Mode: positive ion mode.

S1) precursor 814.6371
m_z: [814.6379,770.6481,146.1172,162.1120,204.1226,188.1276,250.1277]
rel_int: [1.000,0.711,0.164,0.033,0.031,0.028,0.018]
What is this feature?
Mass differences fit CO2 to 770.6481. Fragments with one fitting formula: 146.1172 C7H16NO2+. RT = 21.0 min

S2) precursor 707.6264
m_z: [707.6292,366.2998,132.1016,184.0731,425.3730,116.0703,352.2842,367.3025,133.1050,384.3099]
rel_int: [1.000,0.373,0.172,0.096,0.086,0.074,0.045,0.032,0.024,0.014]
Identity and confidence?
Candidate ion formulas, none certain: C43H83N2O5+, score 0.50. Fragments with one fitting formula: 132.1016 C6H14NO2+, 116.0703 C5H10NO2+. RT = 20.6 min

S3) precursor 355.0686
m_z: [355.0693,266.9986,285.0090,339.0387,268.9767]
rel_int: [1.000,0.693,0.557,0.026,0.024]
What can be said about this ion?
Reads as siloxane background ion. Estimated probability 0.95. RT = 21.0 min

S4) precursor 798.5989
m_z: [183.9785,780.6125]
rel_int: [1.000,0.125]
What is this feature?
Tentative composition C45H85NO8P+. RT = 20.8 min

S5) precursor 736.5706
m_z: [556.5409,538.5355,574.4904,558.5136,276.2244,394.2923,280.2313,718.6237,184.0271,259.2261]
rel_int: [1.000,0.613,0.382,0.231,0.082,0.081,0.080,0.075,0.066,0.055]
ann: [null,null,null,"C41H66+•",null,null,null,null,null,"C15H31O3+"]
Identity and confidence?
Composition C43H78NO8+; not identified further. A better scan would help confirm this. Estimated probability 0.96. RT = 19.8 min

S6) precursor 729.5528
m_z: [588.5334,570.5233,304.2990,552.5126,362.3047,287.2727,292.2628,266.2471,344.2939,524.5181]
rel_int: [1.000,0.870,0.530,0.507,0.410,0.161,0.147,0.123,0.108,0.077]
ann: ["C38H70NO3+","C38H68NO2+","C21H38N+","C38H66NO+","C23H40NO2+","C21H35+","C19H34NO+","C17H32NO+","C23H38NO+","C37H66N+"]
What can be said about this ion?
A weak lead: PE-Cer 38:3;O3, C40H77N2O7P, [M+H]+. Estimated probability 0.59. RT = 20.0 min

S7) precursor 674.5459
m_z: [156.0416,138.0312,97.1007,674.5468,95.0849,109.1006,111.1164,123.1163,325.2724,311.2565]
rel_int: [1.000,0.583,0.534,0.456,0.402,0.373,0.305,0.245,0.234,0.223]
ann: ["C3H11NO4P+","C3H9NO3P+","C7H13+","C38H77NO6P+ precursor","C7H11+","C8H13+","C8H15+","C9H15+","C20H37O3+","C19H35O3+"]
What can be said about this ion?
Ion C38H77NO6P+, likely [M+H]+ of C38H76NO6P; structure open. Estimated probability 0.80. RT = 20.2 min

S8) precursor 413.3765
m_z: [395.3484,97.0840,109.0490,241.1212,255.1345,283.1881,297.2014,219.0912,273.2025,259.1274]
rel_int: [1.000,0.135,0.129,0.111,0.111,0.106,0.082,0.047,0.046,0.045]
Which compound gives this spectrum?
Composition C29H49O+; not identified further. A better scan would help confirm this. Much of the strong signal is not assigned to this ion. RT = 20.4 min

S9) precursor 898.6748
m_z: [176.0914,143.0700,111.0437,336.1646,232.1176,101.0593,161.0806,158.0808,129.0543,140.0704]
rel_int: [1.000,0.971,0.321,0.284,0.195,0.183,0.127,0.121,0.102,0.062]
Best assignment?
Fragments with one fitting formula: 161.0806 C7H13O4+, 158.0808 C7H12NO3+, 143.0700 C7H11O3+, 140.0704 C7H10NO2+, 129.0543 C6H9O3+, 111.0437 C6H7O2+, 101.0593 C5H9O2+. RT = 20.5 min

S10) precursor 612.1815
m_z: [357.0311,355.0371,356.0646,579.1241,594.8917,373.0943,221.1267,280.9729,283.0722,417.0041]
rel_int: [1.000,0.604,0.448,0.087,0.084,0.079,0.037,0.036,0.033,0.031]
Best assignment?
Reads as siloxane background ion. A better scan would help confirm this. Estimated probability 0.93. RT = 21.1 min

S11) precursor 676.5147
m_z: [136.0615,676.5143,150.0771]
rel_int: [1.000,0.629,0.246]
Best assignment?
Reads as inorganic or metal-containing ion. A better scan would help confirm this. Estimated probability 0.78. RT = 20.4 min

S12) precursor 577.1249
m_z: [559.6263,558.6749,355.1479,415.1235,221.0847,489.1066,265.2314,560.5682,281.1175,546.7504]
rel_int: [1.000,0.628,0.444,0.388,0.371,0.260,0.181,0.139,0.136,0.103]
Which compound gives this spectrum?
Reads as siloxane background ion. A better scan would help confirm this. Estimated probability 0.93. RT = 21.0 min

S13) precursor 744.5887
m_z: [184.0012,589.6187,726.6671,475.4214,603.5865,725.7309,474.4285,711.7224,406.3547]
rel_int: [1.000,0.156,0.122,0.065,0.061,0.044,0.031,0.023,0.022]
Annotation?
Tentative composition C42H83NO7P+. A better scan would help confirm this. RT = 20.5 min

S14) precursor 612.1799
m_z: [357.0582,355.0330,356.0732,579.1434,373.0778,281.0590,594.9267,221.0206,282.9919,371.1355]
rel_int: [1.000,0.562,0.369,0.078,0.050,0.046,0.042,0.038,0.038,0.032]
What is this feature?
Reads as siloxane background ion. A better scan would help confirm this. Estimated probability 0.93. RT = 20.9 min

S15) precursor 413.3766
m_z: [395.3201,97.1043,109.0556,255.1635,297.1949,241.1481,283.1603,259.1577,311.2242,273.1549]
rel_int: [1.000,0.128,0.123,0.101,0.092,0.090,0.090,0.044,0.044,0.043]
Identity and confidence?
Tentative composition C29H49O+. A better scan would help confirm this. Much of the strong signal is not assigned to this ion. RT = 20.2 min

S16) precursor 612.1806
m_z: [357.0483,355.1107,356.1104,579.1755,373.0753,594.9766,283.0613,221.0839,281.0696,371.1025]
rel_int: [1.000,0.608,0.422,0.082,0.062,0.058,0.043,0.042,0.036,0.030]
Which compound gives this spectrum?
Reads as siloxane background ion. A better scan would help confirm this. Estimated probability 0.93. RT = 20.8 min

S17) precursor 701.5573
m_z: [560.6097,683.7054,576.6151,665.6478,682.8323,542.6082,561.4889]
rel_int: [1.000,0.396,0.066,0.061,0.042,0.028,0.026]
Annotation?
Composition C39H78N2O6P+; not identified further. A better scan would help confirm this. Much of the strong signal is not assigned to this ion. RT = 20.2 min

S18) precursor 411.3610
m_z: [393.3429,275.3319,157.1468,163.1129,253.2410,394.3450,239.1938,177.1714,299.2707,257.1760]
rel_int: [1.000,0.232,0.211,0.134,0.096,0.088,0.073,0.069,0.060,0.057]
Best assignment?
Tentative composition C29H47O+. A better scan would help confirm this. RT = 20.0 min

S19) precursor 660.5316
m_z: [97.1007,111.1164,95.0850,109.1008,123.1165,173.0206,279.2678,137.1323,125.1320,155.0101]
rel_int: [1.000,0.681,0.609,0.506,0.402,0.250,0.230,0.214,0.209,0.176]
ann: ["C7H13+","C8H15+","C7H11+","C8H13+","C9H15+","C3H10O6P+","C19H35O+","C10H17+","C9H17+","C3H8O5P+"]
Best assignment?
A weak lead: PE O-32:2, C37H74NO6P, [M+H]+. Estimated probability 0.59. RT = 20.4 min

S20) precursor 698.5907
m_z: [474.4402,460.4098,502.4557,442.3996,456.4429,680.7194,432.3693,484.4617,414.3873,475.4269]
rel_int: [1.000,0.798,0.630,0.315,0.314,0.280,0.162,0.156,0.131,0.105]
ann: ["C32H58O2+•",null,null,null,null,null,null,null,null,null]
Which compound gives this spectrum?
Composition C41H80NO7+; not identified further. Class: Glycerolipids. A better scan would help confirm this. Estimated probability 0.98. RT = 20.3 min

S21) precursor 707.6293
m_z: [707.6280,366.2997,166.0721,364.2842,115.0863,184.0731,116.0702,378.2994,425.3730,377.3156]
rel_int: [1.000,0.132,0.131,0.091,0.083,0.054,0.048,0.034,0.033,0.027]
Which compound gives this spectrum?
Fragments with one fitting formula: 166.0721 C6H8N5O+, 116.0702 C5H10NO2+, 115.0863 C5H11N2O+. RT = 20.1 min

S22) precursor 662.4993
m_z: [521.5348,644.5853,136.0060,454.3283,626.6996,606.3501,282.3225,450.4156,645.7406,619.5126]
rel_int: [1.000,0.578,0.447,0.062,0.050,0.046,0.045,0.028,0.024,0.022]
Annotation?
Reads as inorganic or metal-containing ion. A better scan would help confirm this. Estimated probability 0.78. RT = 20.0 min

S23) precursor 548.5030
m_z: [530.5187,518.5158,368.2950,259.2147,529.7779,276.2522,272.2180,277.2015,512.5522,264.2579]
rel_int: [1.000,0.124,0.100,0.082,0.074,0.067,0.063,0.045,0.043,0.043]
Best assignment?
Composition C35H66NO3+; not identified further. A better scan would help confirm this. Much of the strong signal is not assigned to this ion. RT = 19.9 min

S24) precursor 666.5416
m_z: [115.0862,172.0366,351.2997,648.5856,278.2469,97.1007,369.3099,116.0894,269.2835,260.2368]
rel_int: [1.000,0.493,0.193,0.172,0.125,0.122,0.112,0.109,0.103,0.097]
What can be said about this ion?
Fragments with one fitting formula: 115.0862 C5H11N2O+, 97.1007 C7H13+. RT = 21.1 min

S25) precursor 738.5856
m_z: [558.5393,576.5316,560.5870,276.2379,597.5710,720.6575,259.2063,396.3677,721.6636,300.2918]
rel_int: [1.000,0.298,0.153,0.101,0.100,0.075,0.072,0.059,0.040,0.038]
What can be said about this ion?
Composition C43H80NO8+; not identified further. A better scan would help confirm this. RT = 20.6 min

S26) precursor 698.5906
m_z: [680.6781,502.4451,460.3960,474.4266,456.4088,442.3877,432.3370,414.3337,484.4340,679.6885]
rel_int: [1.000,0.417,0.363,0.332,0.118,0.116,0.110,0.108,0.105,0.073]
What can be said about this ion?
Composition C41H80NO7+; not identified further. A better scan would help confirm this. RT = 20.5 min

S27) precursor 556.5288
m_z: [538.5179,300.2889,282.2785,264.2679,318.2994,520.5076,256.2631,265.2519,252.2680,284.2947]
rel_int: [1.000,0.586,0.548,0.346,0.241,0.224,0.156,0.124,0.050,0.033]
ann: ["C34H68NO3+ loss of H2O","C18H38NO2+","C18H36NO+","C18H34N+","C18H40NO3+","C34H66NO2+ loss of 2 H2O","C16H34NO+","C18H33O+","C17H34N+",null]
What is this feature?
Probably Cer 34:0;O3, C34H69NO4, as [M+H]+. Estimated probability 0.79. RT = 20.1 min

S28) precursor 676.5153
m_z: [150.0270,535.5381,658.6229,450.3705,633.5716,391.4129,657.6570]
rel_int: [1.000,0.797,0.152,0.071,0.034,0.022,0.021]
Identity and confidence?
Reads as inorganic or metal-containing ion. A better scan would help confirm this. Estimated probability 0.78. RT = 20.5 min

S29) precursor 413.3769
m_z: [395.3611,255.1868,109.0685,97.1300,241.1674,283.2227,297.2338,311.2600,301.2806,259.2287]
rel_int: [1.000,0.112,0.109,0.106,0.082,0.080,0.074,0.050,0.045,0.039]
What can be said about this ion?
Tentative composition C29H49O+. RT = 20.5 min

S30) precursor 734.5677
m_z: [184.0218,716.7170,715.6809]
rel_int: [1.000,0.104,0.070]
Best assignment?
Tentative composition C40H81NO8P+. A better scan would help confirm this. RT = 20.1 min

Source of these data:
Source given for the study: soil microbial community
Mass spectrometer: LTQ Orbitrap Velos Pro
This injection: material: arid grassland soil; treatment: dry soil, no rewetting; method: LC-MS/MS positive mode, reversed-phase lipidomics; time: 0 min after wet-up
Project: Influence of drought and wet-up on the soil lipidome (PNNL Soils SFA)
Tags: soil lipidomics, drought, wet-up
